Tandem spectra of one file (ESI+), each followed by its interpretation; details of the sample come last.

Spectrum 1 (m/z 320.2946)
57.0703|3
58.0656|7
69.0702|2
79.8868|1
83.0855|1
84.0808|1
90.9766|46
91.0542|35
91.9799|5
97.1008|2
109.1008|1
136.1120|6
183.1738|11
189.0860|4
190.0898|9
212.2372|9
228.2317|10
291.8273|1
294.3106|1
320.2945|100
Peaks explained: 183.1738 C12H23O+, 91.0542 C7H7+. The ion is C21H38NO+. Likely class: Benzene and substituted derivatives. Confidence 0.98. RT 296 s.

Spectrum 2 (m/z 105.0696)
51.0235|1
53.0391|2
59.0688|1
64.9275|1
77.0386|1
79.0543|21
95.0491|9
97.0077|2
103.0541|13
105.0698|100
Assigned ions: 79.0543 C6H7+, 53.0391 C4H5+. The ion is C8H9+. RT 306 s.

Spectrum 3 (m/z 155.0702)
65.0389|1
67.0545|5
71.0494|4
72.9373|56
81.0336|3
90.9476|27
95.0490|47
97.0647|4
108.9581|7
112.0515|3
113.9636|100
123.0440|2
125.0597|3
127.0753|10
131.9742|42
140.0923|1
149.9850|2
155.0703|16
Neutral losses: CO to 127.0753, C2H4O2 to 95.0490. Main product ions: 127.0753 C7H11O2+, 95.0490 C6H7O+, 67.0545 C5H7+. The ion is C8H11O3+. Some main peaks are unassigned, so the spectrum may be mixed. RT 309 s.

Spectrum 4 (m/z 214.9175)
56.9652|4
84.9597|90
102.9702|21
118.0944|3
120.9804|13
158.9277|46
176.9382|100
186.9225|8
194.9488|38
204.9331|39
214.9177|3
Reads as inorganic or metal-containing ion. Confidence 0.80. RT 296 s.

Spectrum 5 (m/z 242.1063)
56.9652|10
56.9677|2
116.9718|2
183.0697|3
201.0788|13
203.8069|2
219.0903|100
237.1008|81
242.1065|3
Reads as metal adduct ion. Confidence 0.60. RT 298 s.

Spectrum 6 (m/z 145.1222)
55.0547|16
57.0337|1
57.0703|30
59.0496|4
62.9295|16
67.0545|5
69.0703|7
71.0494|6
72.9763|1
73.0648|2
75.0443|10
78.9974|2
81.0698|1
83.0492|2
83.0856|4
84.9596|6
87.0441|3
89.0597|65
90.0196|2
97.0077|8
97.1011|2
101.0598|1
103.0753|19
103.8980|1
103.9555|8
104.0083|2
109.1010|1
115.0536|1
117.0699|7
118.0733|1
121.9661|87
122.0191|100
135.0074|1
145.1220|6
Neutral losses: C3H6 to 103.0753, C4H8 to 89.0597. Main product ions: 103.0753 C5H11O2+, 57.0703 C4H9+. The ion is C8H17O2+. Some main peaks are unassigned, so the spectrum may be mixed. RT 298 s.

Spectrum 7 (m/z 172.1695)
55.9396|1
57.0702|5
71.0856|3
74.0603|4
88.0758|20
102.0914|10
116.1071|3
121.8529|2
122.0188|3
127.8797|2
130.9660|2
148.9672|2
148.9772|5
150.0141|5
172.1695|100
Neutral losses: C4H8 to 116.1071. Fragment formulas: 102.0914 C5H12NO+, 88.0758 C4H10NO+. Likely Decanamide, CCCCCCCCCC(N)=O (C10H21NO, [M+H]+). Likely class: Fatty Acyls. Confidence 0.70. RT 308 s.
Structure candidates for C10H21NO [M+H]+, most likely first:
  70% Decanamide, CCCCCCCCCC(N)=O
  30% other

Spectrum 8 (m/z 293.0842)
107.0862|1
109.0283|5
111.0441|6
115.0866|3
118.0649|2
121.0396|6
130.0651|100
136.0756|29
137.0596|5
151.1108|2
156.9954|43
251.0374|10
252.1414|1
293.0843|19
The ion is C15H17O4S+. This scan alone may not settle the call. RT 302 s.

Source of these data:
Source given for the study: environmental samples
MS platform: Q Exactive
Sample: method: C18 reversed-phase, positive mode, Q Exactive DDA
Title: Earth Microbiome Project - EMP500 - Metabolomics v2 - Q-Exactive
